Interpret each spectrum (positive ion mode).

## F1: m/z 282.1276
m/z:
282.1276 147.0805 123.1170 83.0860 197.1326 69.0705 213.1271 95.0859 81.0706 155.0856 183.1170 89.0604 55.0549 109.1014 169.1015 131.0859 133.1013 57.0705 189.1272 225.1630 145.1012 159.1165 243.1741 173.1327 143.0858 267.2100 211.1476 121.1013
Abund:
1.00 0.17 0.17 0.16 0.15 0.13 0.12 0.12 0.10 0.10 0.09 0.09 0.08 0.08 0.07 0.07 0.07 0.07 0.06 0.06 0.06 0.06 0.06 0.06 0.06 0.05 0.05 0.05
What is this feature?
Small ions: 173.1327 C13H17+, 145.1012 C11H13+, 143.0858 C11H11+, 131.0859 C10H11+, 123.1170 C9H15+, 109.1014 C8H13+, 95.0859 C7H11+, 83.0860 C6H11+. Observed at 10.1 min.

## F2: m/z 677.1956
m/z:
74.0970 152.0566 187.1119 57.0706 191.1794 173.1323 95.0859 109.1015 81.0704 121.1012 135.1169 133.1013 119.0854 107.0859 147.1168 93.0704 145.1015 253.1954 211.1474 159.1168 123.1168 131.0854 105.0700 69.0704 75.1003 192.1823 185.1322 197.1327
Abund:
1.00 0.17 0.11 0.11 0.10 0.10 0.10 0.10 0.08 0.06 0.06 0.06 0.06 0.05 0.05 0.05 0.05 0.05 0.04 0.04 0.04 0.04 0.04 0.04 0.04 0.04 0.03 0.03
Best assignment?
Small ions: 173.1323 C13H17+, 147.1168 C11H15+, 119.0854 C9H11+, 109.1015 C8H13+, 107.0859 C8H11+, 95.0859 C7H11+, 93.0704 C7H9+, 81.0704 C6H9+. Observed at 10.1 min.

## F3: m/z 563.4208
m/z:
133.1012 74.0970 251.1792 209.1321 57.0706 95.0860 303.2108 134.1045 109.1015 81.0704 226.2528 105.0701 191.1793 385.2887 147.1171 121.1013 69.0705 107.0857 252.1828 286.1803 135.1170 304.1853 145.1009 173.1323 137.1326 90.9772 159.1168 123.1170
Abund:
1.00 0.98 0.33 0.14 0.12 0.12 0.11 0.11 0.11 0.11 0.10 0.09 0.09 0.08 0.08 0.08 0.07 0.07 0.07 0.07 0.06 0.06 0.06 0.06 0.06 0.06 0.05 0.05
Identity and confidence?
Small ions: 173.1323 C13H17+, 159.1168 C12H15+, 147.1171 C11H15+, 145.1009 C11H13+, 137.1326 C10H17+, 123.1170 C9H15+, 109.1015 C8H13+, 107.0857 C8H11+, 105.0701 C8H9+, 95.0860 C7H11+, 81.0704 C6H9+, 74.0970 C4H12N+. Observed at 10.2 min.

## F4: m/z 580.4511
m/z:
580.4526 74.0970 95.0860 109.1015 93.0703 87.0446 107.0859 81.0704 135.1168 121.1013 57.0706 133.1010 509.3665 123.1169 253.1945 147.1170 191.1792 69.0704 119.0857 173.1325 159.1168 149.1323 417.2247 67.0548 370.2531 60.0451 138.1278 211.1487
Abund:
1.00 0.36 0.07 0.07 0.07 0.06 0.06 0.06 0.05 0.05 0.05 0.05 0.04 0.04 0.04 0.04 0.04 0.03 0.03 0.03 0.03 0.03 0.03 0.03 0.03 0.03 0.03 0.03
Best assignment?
Small ions: 173.1325 C13H17+, 159.1168 C12H15+, 149.1323 C11H17+, 147.1170 C11H15+, 138.1278 C9H16N+, 123.1169 C9H15+, 119.0857 C9H11+, 109.1015 C8H13+, 107.0859 C8H11+, 95.0860 C7H11+, 93.0703 C7H9+, 87.0446 C4H7O2+, 81.0704 C6H9+, 69.0704 C5H9+. Observed at 10.2 min.

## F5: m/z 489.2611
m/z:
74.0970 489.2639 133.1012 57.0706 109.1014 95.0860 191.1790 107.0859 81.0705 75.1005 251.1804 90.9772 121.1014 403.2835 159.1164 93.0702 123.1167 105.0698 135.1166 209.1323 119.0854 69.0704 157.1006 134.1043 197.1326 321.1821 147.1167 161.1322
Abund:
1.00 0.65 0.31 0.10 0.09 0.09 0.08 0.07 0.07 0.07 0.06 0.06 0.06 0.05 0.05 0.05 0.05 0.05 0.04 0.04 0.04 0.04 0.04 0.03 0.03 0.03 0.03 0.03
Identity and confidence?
Small ions: 109.1014 C8H13+, 107.0859 C8H11+, 95.0860 C7H11+. Observed at 10.2 min.

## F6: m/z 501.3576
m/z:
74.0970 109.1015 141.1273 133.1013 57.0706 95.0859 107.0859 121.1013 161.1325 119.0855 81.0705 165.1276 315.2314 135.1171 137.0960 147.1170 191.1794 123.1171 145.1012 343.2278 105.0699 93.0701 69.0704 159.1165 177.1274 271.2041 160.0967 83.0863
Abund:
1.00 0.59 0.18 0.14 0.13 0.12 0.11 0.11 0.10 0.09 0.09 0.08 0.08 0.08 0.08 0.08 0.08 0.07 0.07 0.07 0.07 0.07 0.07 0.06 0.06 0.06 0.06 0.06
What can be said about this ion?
Likely formula C31H48O5 ([M+H]+, ion C31H49O5+). Estimated probability 0.73. Observed at 10.2 min.
Peak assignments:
m/z 343.2278 C22H31O3+
m/z 315.2314 C21H31O2+
m/z 191.1794 C14H23+
m/z 177.1274 C12H17O+
m/z 165.1276 C11H17O+
m/z 161.1325 C12H17+
m/z 159.1165 C12H15+
m/z 147.1170 C11H15+
m/z 145.1012 C11H13+
m/z 141.1273 C9H17O+
m/z 137.0960 C9H13O+
m/z 123.1171 C9H15+
m/z 119.0855 C9H11+
m/z 109.1015 C8H13+
m/z 107.0859 C8H11+
m/z 105.0699 C8H9+
m/z 95.0859 C7H11+
m/z 93.0701 C7H9+
m/z 83.0863 C6H11+
m/z 81.0705 C6H9+
m/z 69.0704 C5H9+
m/z 57.0706 C4H9+

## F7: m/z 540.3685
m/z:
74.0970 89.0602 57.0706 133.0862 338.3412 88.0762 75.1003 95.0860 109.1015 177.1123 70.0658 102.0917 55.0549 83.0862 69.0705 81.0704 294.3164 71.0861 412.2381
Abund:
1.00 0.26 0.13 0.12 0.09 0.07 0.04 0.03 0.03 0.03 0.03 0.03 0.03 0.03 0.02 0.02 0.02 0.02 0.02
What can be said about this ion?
Ion formula probably C33H50NO5+. The call may need more than this one scan. Estimated probability 0.68. Observed at 10.2 min.
Peak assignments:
m/z 338.3412 C22H44NO+
m/z 88.0762 C4H10NO+
m/z 74.0970 C4H12N+
m/z 57.0706 C4H9+
Candidates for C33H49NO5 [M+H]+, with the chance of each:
0.14 Phe-DCA, CC(CCC(=O)NC(Cc1ccccc1)C(=O)O)C1CCC2C3CCC4CC(O)CCC4(C)C3CC(O)C12C
0.86 other

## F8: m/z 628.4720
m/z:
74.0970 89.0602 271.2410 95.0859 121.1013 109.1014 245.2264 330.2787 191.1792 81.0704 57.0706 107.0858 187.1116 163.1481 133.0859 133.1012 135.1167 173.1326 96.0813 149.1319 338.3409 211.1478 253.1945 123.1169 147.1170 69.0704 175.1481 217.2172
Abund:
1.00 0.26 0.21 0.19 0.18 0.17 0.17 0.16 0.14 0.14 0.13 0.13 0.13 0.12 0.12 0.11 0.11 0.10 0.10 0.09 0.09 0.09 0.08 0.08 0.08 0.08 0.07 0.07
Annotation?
Ion formula probably C42H62NO3+. Another ion of the same compound would help confirm this. Estimated probability 0.86. Observed at 10.2 min.
Peak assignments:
m/z 330.2787 C22H36NO+
m/z 253.1945 C19H25+
m/z 245.2264 C18H29+
m/z 217.2172 C13H29O2+
m/z 211.1478 C16H19+
m/z 191.1792 C14H23+
m/z 187.1116 C13H15O+
m/z 175.1481 C13H19+
m/z 173.1326 C13H17+
m/z 163.1481 C12H19+
m/z 149.1319 C11H17+
m/z 147.1170 C11H15+
m/z 123.1169 C9H15+
m/z 109.1014 C8H13+
m/z 107.0858 C8H11+
m/z 96.0813 C6H10N+
m/z 95.0859 C7H11+
m/z 81.0704 C6H9+
m/z 74.0970 C4H12N+
m/z 69.0704 C5H9+
m/z 57.0706 C4H9+

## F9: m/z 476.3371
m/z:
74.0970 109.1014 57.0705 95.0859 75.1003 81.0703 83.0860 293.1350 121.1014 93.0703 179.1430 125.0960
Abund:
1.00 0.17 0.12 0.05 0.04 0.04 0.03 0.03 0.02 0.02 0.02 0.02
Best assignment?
Ion formula probably C28H46NO5+. Estimated probability 0.65. Observed at 10.2 min.
Peak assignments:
m/z 109.1014 C8H13+
m/z 95.0859 C7H11+
m/z 74.0970 C4H12N+
m/z 57.0705 C4H9+

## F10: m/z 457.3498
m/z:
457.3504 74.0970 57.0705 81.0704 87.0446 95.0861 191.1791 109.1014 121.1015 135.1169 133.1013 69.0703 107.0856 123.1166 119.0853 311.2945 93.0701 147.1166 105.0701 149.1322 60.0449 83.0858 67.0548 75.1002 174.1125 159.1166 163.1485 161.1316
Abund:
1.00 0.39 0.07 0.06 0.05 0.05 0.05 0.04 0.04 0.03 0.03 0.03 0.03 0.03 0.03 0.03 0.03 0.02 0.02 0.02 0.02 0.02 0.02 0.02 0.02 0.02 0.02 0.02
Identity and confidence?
Ion formula probably C24H50NaO6+. Another ion of the same compound would help confirm this. Observed at 10.2 min.

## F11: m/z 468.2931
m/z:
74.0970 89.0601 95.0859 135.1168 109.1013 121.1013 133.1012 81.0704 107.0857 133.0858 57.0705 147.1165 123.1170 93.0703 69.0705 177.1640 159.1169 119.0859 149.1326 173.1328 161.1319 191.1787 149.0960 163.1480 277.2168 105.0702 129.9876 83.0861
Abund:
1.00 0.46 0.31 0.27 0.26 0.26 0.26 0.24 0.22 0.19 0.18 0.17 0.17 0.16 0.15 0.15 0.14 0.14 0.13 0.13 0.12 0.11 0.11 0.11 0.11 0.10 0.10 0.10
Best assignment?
Small ions: 173.1328 C13H17+, 163.1480 C12H19+, 159.1169 C12H15+, 149.1326 C11H17+, 149.0960 C10H13O+, 123.1170 C9H15+, 119.0859 C9H11+, 109.1013 C8H13+, 107.0857 C8H11+, 105.0702 C8H9+, 95.0859 C7H11+, 93.0703 C7H9+, 89.0601 C4H9O2+, 81.0704 C6H9+. Observed at 10.2 min.

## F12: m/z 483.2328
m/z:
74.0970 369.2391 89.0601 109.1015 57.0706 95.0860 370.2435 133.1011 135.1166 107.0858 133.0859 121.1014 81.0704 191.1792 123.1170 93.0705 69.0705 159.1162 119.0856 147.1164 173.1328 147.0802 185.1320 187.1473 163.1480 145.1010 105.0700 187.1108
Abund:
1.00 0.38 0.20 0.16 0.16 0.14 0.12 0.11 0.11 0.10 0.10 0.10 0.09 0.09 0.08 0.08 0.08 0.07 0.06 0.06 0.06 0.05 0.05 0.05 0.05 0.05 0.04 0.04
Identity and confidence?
Small ions: 173.1328 C13H17+, 147.0802 C10H11O+, 123.1170 C9H15+, 119.0856 C9H11+, 109.1015 C8H13+, 107.0858 C8H11+, 95.0860 C7H11+, 89.0601 C4H9O2+, 81.0704 C6H9+. Observed at 10.2 min.

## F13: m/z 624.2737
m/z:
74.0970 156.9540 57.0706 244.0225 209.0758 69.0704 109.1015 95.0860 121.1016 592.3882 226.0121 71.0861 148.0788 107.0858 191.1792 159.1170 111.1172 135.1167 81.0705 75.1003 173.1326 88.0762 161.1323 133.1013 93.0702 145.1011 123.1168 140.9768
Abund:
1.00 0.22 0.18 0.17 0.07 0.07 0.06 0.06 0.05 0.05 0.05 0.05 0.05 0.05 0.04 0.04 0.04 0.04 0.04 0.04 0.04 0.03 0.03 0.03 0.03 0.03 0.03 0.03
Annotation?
Small ions: 109.1015 C8H13+, 95.0860 C7H11+, 69.0704 C5H9+. Observed at 10.2 min.

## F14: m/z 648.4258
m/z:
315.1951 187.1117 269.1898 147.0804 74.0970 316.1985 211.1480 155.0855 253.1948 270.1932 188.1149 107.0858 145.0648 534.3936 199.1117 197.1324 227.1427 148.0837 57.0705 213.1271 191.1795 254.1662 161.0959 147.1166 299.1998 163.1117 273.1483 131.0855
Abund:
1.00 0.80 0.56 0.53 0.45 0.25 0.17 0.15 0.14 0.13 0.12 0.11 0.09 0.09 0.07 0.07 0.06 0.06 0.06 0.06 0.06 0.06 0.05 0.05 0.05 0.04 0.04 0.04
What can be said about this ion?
Composition C40H58NO6+; not identified further. A better scan would help confirm this. Estimated probability 0.94. Observed at 10.2 min.
Peak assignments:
m/z 534.3936 C35H52NO3+
m/z 315.1951 C20H27O3+
m/z 273.1483 C17H21O3+
m/z 269.1898 C19H25O+
m/z 253.1948 C19H25+
m/z 227.1427 C16H19O+
m/z 213.1271 C15H17O+
m/z 211.1480 C16H19+
m/z 199.1117 C14H15O+
m/z 197.1324 C15H17+
m/z 191.1795 C14H23+
m/z 187.1117 C13H15O+
m/z 163.1117 C11H15O+
m/z 161.0959 C11H13O+
m/z 155.0855 C12H11+
m/z 147.1166 C11H15+
m/z 147.0804 C10H11O+
m/z 145.0648 C10H9O+
m/z 131.0855 C10H11+
m/z 107.0858 C8H11+
m/z 57.0705 C4H9+

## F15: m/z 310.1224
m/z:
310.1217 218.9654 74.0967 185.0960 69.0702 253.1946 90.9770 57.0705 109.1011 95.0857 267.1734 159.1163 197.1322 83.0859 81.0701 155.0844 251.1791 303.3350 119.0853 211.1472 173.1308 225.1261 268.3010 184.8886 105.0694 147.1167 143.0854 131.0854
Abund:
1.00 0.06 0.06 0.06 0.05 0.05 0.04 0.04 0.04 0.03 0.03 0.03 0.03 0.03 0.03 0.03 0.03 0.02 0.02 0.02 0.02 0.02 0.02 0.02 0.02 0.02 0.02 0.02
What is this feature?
Small ions: 147.1167 C11H15+, 143.0854 C11H11+, 131.0854 C10H11+, 119.0853 C9H11+, 109.1011 C8H13+, 95.0857 C7H11+, 83.0859 C6H11+, 81.0701 C6H9+, 74.0967 C4H12N+, 69.0702 C5H9+. Observed at 10.3 min.

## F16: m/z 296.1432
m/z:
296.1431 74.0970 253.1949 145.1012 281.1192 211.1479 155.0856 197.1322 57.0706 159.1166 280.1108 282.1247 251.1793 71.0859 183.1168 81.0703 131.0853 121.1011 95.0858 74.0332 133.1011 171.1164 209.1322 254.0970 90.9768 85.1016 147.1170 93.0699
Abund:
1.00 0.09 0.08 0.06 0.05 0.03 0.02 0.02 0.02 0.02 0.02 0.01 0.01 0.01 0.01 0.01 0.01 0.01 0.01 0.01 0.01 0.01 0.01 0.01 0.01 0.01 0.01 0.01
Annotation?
Small ions: 159.1166 C12H15+, 147.1170 C11H15+, 145.1012 C11H13+, 131.0853 C10H11+, 95.0858 C7H11+, 93.0699 C7H9+, 85.1016 C6H13+, 81.0703 C6H9+, 71.0859 C5H11+. Observed at 10.3 min.

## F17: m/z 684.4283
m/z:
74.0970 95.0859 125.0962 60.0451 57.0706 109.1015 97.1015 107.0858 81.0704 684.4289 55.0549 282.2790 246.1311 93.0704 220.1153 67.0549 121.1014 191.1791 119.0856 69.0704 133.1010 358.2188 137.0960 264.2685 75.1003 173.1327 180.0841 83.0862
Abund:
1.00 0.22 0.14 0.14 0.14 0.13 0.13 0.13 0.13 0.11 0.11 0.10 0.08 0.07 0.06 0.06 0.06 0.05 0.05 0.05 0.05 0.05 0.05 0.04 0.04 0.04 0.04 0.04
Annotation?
Small ions: 125.0962 C8H13O+, 119.0856 C9H11+, 109.1015 C8H13+, 107.0858 C8H11+, 97.1015 C7H13+, 95.0859 C7H11+, 93.0704 C7H9+, 81.0704 C6H9+. Observed at 10.3 min.

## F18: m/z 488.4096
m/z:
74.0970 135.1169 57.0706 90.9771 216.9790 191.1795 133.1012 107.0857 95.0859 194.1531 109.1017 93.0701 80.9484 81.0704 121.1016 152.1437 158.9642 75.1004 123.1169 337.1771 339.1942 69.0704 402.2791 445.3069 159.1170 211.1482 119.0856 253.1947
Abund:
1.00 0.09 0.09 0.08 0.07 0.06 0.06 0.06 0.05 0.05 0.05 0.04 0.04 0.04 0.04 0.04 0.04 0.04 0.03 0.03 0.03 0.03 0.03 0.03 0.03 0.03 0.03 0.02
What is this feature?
Likely formula C31H53NO3 ([M+H]+, ion C31H54NO3+). Likely class: Steroids and steroid derivatives. Estimated probability 0.77. Observed at 10.3 min.
Peak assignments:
m/z 191.1795 C14H23+
m/z 109.1017 C8H13+
m/z 107.0857 C8H11+
m/z 95.0859 C7H11+
m/z 93.0701 C7H9+
m/z 74.0970 C4H12N+
m/z 57.0706 C4H9+

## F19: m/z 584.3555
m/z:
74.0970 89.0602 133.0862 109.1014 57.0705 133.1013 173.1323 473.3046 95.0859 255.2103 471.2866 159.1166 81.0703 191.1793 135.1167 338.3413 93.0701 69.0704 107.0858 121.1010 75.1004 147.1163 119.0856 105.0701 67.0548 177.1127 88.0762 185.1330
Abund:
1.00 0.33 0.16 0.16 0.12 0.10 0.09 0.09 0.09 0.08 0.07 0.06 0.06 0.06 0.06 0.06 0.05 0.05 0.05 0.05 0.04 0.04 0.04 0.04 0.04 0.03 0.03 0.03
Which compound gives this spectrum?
Candidate ion formulas, none certain: C32H51NNaO7+ 0.11. Small ions: 173.1323 C13H17+, 159.1166 C12H15+, 109.1014 C8H13+, 95.0859 C7H11+, 89.0602 C4H9O2+, 81.0703 C6H9+, 74.0970 C4H12N+. Observed at 10.3 min.

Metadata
Source given for the study: environmental samples
MS platform: Q Exactive HF
Preparation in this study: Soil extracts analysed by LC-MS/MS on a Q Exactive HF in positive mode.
Run details: setting: forest; method: positive mode LC-MS/MS, Q Exactive HF; material: forest soil
Dataset: Tuebingen Forest Soil Meta-Metabolome
Tags: Soil, Meta-Metabolome
